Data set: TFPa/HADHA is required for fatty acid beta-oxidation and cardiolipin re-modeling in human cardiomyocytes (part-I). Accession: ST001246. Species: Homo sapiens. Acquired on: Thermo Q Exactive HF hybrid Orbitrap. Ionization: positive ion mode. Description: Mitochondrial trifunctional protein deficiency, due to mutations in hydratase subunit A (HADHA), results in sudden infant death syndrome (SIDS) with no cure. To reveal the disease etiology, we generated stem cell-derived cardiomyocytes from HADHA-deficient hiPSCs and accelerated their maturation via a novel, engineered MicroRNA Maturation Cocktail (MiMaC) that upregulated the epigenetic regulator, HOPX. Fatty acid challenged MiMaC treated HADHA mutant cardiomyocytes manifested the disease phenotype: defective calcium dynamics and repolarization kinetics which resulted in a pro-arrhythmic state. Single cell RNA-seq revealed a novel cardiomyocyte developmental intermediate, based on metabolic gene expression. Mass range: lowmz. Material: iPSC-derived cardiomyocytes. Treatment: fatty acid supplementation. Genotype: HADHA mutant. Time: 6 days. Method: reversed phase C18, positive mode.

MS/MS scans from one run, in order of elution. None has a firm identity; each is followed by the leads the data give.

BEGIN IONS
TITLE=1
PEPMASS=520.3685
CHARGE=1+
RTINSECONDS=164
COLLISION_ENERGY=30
174.1277 100 C12H16N+
END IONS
Best ion formula, uncertain: C36H46N3+. A better scan would help confirm this.

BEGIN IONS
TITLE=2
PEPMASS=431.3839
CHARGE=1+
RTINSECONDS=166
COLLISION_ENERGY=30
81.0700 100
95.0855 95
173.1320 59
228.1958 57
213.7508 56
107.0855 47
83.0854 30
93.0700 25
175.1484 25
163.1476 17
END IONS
Candidate ion formulas, none certain: C24H51N2O4+ (83% of fragment height). If C24H51N2O4+: fragments: 228.1958 C13H26NO2+, 175.1484 C13H19+, 173.1320 C13H17+, 163.1476 C12H19+, 107.0855 C8H11+, 95.0855 C7H11+, 93.0700 C7H9+, 83.0854 C6H11+, 81.0700 C6H9+. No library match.

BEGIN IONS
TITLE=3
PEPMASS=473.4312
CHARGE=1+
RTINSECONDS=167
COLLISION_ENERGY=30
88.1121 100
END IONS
Fragments with one fitting formula: 88.1121 C5H14N+. Candidate ion formulas, none certain: C27H57N2O4+ (79% of fragment height). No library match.

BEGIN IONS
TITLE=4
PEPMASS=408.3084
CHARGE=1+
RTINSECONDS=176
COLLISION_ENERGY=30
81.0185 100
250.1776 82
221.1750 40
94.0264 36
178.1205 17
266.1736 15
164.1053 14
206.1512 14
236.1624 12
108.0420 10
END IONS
Candidate ion formulas, none certain: C22H43NNaO4+ (82% of fragment height). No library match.

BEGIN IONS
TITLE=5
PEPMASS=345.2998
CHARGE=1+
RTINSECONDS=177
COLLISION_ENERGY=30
327.2893 100 C20H39O3+ (H2O lost)
95.0856 62 C7H11+
71.0856 58 C5H11+
85.1012 50 C6H13+
253.2526 36 C17H33O+ (C3H8O3 lost)
81.0699 35 C6H9+
109.1013 32 C8H13+
97.1012 31 C7H13+
83.0856 31 C6H11+
123.1166 18 C9H15+
END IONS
Likely the lipid MG 17:0 (C20H40O4, [M+H]+).

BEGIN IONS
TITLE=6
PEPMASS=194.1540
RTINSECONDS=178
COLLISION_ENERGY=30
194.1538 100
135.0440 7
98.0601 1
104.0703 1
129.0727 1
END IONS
The ion is C12H20NO+. Possibly formed in the source.

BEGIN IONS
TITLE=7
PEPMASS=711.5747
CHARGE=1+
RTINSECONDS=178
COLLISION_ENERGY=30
367.2815 100 C20H40NaO4+
214.2105 7
END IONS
Likely the lipid MG 17:0 (C20H40O4, [2M+Na]+). This ion alone may not settle the call.

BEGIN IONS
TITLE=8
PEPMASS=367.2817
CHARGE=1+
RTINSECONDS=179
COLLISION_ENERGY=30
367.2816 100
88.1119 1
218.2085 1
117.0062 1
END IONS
The ion is C20H40NaO4+. This ion alone may not settle the call.
